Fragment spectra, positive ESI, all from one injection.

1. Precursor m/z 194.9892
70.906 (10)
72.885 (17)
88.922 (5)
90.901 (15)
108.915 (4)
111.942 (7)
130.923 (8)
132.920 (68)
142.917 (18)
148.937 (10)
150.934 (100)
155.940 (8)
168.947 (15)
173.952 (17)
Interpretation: Likely inorganic or metal-containing ion. Elutes at 0.1 min.

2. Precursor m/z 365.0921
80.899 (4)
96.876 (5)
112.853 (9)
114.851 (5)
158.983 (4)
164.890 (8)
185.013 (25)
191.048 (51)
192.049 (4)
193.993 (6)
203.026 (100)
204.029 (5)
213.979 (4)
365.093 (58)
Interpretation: Candidate ion formulas, none certain: C15H17N4O5S+ (score 0.11, explains 69%). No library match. Elutes at 0.2 min.

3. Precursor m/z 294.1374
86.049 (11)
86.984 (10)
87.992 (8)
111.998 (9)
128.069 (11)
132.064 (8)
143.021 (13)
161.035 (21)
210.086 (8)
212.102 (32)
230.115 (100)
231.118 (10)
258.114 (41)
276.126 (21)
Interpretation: Tentative composition C15H20NO5+. This ion alone may not settle the call. Elutes at 0.4 min.
Fragment ions: m/z 258.114 C15H16NO3+ (loss of 2 H2O); m/z 132.064 C5H10NO3+

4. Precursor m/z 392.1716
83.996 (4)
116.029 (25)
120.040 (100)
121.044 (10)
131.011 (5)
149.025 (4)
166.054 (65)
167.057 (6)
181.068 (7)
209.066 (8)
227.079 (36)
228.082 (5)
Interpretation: Tentative composition C20H26NO7+. Elutes at 0.5 min.
Fragment ions: m/z 209.066 C7H13O7+

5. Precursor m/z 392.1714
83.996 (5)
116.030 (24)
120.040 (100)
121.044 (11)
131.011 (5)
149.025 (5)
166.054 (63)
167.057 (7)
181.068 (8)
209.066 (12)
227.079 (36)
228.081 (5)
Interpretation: Tentative composition C20H26NO7+. Elutes at 0.5 min.
Fragment ions: m/z 209.066 C7H13O7+

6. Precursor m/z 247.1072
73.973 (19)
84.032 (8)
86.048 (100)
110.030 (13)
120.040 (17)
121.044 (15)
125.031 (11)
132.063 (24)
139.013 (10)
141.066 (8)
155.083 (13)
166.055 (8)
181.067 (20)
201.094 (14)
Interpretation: Candidate ion formulas, none certain: C13H15N2O3+ (score 0.11, explains 33%). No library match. Elutes at 0.6 min.

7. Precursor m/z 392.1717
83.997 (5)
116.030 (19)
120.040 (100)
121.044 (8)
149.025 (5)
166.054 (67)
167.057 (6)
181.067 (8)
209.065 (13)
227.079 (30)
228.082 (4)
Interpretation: Tentative composition C20H26NO7+. Elutes at 0.6 min.
Fragment ions: m/z 209.065 C7H13O7+

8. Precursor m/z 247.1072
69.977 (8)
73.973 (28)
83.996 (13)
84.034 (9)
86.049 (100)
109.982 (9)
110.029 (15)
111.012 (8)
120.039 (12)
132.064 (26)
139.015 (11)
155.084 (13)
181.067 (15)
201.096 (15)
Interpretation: Candidate ion formulas, none certain: C13H15N2O3+ (score 0.14, explains 39%). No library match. Elutes at 0.6 min.

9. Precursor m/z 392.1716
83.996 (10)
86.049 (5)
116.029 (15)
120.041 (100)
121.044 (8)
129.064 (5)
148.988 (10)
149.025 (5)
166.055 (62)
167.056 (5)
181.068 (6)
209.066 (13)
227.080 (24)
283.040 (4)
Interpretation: Tentative composition C20H26NO7+. Elutes at 0.6 min.
Fragment ions: m/z 209.066 C7H13O7+

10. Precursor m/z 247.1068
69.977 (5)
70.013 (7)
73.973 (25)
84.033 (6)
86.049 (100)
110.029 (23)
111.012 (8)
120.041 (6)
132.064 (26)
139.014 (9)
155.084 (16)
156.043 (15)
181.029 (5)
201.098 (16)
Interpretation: Neutral losses: C3H9NO2 to 156.043. No confident formula. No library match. Elutes at 0.6 min.

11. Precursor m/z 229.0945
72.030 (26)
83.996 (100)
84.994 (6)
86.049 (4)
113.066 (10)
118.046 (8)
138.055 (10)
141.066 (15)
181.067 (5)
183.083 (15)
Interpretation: Candidate ion formulas, none certain: C8H13N4O4+ (score 0.49, explains 50%). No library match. Elutes at 0.8 min.

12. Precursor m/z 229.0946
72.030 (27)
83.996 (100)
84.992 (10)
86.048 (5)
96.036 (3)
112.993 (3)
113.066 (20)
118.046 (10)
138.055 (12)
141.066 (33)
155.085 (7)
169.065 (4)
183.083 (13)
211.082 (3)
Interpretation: Candidate ion formulas, none certain: C8H13N4O4+ (score 0.55, explains 51%). Top candidate: [M+H]+ of C8H12N4O4. Assuming C8H13N4O4+: main product ions: 141.066 C6H9N2O2+, 138.055 C7H8NO2+, 84.992 C3HO3+. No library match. Elutes at 0.8 min.

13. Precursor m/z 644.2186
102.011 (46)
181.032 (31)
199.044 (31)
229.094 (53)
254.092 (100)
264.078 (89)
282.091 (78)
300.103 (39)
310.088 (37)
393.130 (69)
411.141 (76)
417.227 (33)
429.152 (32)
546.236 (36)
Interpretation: Neutral losses: H3PO4 to 546.236. Candidate ion formulas, none certain: C32H38NO11S+ (score 0.16, explains 100%). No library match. Elutes at 0.8 min.

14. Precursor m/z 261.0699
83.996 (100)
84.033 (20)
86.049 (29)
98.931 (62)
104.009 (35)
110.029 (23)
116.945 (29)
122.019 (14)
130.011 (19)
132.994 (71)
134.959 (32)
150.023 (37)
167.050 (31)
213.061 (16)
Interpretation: No confident formula. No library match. Elutes at 0.8 min.

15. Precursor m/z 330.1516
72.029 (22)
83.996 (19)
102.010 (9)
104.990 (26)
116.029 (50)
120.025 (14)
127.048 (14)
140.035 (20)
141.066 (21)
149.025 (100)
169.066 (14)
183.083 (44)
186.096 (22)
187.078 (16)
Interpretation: No confident formula. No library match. Elutes at 0.8 min.

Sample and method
Organism: Photobacterium galatheae
Instrument: impact HD
Sample: strain: DSM 100496; medium: DSMZ medium 535; extract: water; setting: growth temperature 28 C
Dataset: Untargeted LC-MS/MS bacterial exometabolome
Tags: Natural products
Accession: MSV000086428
